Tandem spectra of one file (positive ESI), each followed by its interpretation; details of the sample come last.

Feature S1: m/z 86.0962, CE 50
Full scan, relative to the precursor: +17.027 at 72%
40.9077 20
44.0495 42 [C2H6N+ loss of C3H6]
86.0960 100 [C5H12N+ (precursor)]
Annotation: C5H12N+; most likely C5H11N as [M+H]+. No structure assigned. This scan alone may not settle the call. Estimated probability 0.82. Retention 691 s.
Structure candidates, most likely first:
- Piperidine, C1CCNCC1 as [M+H]+: 0.28
- 4-aminopentan-2-ol, CC(N)CC(C)O as [M+H-H2O]+: 0.05
- 3-methylbutan-1-imine, CC(C)CC=N as [M+H]+: 0.03
- not listed: 0.64

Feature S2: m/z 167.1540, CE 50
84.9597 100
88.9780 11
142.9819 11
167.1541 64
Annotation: Ion formula probably C10H19N2+. Some main peaks are unassigned, so the spectrum may be mixed. The spectrum may be mixed. Retention 692 s.

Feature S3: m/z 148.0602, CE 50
50.0469 11
84.0443 100 [C4H6NO+ loss of CH2O2 + H2O]
102.0552 19 [C4H8NO2+ loss of CH2O2]
132.0543 13
Annotation: [M+H]+ of C5H9NO4; a weak lead is glutamic acid, NC(CCC(=O)O)C(=O)O or something close to it. Likely class: Carboxylic acids and derivatives. Estimated probability 0.52. Retention 692 s.
Structure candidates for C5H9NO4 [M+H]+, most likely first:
- glutamic acid, NC(CCC(=O)O)C(=O)O: 0.48
- 4-Hydroxyglutamate semialdehyde, NC(CC(O)C=O)C(=O)O: 0.05
- not listed: 0.47

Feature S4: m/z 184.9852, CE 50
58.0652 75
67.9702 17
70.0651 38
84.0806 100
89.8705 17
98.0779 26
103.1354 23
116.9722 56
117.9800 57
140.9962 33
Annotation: Likely inorganic or metal-containing ion. This scan alone may not settle the call. Estimated probability 0.78. The spectrum may be mixed. Retention 692 s.

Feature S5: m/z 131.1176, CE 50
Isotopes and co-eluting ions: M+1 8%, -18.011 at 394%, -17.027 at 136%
48.9764 9
86.0964 12 [C5H12N+ loss of CH3NO]
88.0759 11 [C4H10NO+ loss of C2H5N]
131.1178 100 [C6H15N2O+ (precursor)]
Annotation: C6H15N2O+; most likely C6H14N2O as [M+H]+. No structure assigned. Estimated probability 0.70. Retention 693 s.
Structure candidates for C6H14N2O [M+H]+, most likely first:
- isoleucinamide, CCC(C)C(N)C(N)=O: 0.08
- 2-(ethylamino)butanamide, CCNC(CC)C(N)=O: 0.05
- N-(1-aminoethyl)butanamide, CCCC(=O)NC(C)N: 0.03
- not listed: 0.84

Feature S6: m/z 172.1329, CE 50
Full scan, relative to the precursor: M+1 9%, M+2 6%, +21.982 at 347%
67.0540 96 [C5H7+]
94.9925 100
109.1009 65 [C8H13+ loss of CH5NO2]
117.9859 53
Annotation: Composition C9H18NO2+; not identified further. Estimated probability 0.97. Retention 693 s.

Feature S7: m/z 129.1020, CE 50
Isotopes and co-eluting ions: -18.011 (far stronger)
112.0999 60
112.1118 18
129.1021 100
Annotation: C6H13N2O+; most likely C6H12N2O as [M+H]+. No structure assigned. Estimated probability 0.72. Retention 693 s.
Structure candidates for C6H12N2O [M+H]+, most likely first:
- 1-oxido-4-aza-1-azoniabicyclo[2.2.2]octane, [O-][N+]12CCN(CC1)CC2: 0.23
- not listed: 0.77

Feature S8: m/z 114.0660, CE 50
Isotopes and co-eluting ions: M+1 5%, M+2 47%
43.0178 6 [C2H3O+ loss of C2H5N3]
44.0494 90 [C2H6N+ loss of C2H2N2O]
56.9677 5
58.0652 9 [C3H8N+ loss of CN2O]
70.0653 5
72.0807 21
85.9162 4
86.0603 11
86.0712 8 [C3H8N3+ loss of CO]
114.0659 100 [C4H8N3O+ (precursor)]
Annotation: [M+H]+ of C4H7N3O, probably Creatinine, CN1CC(=O)NC1=N. Likely class: Carboxylic acids and derivatives. Estimated probability 0.87. Retention 694 s.
Structure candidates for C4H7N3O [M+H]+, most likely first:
- Creatinine, CN1CC(=O)NC1=N: 0.87
- not listed: 0.13

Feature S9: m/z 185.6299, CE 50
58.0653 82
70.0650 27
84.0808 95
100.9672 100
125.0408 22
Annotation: No annotation. The spectrum may be mixed. Retention 694 s.

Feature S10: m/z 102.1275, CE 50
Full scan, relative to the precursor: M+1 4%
46.0651 4 [C2H8N+ loss of C4H8]
58.0651 6 [C3H8N+ loss of C3H8]
65.9756 3
74.0965 10 [C4H12N+ loss of C2H4]
102.1276 100 [C6H16N+ (precursor)]
Annotation: [M+H]+ of C6H15N, probably Triethylamine, CCN(CC)CC. Likely class: Organonitrogen compounds. Estimated probability 0.71. Retention 694 s.
Structure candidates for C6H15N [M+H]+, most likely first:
- Triethylamine, CCN(CC)CC: 0.71
- not listed: 0.29

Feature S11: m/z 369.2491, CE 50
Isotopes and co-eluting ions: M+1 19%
58.0651 64 [C3H8N+]
70.0651 8 [C4H8N+]
71.0493 2
81.0331 2
84.0807 68 [C5H10N+]
98.0961 2
116.1069 8 [C6H14NO+]
126.0913 3 [C7H12NO+]
128.1070 4 [C7H14NO+]
144.1018 4 [C7H14NO2+]
213.1223 3
241.1546 21 [C12H21N2O3+]
258.1818 2
369.2493 100 [C18H33N4O4+ (precursor)]
Annotation: Ion formula probably C18H33N4O4+. Estimated probability 0.77. Retention 695 s.

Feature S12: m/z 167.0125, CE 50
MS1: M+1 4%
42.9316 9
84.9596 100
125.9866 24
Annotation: Reads as calcium adduct ion (CaC5H7N2O2+). This scan alone may not settle the call. Estimated probability 0.87. Retention 695 s.

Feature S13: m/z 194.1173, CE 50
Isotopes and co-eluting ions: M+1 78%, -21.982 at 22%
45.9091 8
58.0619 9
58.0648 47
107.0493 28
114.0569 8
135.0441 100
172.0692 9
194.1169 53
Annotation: Neutral losses: C3H9N to 135.0441. Fragments with one fitting formula: 107.0493 C7H7O+, 58.0648 C3H8N+. Retention 695 s.

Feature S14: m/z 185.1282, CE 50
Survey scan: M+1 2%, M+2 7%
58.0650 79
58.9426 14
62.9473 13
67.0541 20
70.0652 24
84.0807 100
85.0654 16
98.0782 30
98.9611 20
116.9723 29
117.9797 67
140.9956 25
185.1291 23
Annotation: Likely multiply charged ion. This ion alone may not settle the call. Estimated probability 0.90. Retention 695 s.

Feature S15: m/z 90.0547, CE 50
40.9055 7
44.0494 100 [C2H6N+ loss of CH2O2]
72.0808 30
90.0546 12 [C3H8NO2+ (precursor)]
Annotation: C3H8NO2+; most likely C3H7NO2 as [M+H]+. No structure assigned. Estimated probability 0.78. Retention 695 s.
Structure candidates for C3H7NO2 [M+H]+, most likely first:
- Alanine, CC(N)C(=O)O: 0.29
- Sarcosine, CNCC(=O)O: 0.03
- beta-Alanine, NCCC(=O)O: 0.03
- not listed: 0.65

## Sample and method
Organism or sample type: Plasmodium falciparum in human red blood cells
Instrument: Thermo Orbitrap Exploris 240
Health: infected
Strain: PfD7-GFP
Treatment: vehicle (DMSO)
Time: 8 h
Material: red blood cells
Run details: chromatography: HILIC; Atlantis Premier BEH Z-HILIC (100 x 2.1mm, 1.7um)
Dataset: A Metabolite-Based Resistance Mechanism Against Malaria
